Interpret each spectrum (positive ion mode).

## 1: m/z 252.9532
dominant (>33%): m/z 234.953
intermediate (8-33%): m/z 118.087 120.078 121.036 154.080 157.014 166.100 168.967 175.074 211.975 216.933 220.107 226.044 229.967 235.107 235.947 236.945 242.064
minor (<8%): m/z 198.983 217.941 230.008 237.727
Reads as inorganic or metal-containing ion. A better scan would help confirm this. Estimated probability 0.78. Eluted at 57 s.

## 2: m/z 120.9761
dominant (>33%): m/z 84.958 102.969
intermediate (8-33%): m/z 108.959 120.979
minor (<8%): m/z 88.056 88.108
Reads as inorganic or metal-containing ion. A better scan would help confirm this. Estimated probability 0.78. Eluted at 58 s.

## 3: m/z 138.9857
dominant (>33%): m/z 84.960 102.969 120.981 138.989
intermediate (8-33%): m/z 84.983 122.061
Reads as inorganic or metal-containing ion. A better scan would help confirm this. Estimated probability 0.75. Eluted at 64 s.

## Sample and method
Species: Homo sapiens
Acquired on: maXis
Study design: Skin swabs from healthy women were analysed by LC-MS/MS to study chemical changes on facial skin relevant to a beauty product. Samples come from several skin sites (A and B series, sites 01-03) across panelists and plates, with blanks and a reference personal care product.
Run details: material: facial skin swab; extract: ethanol-water 1:1; clinical group: healthy; method: C18 reverse phase, ESI positive, maXis
Study: Shiseido skin samples
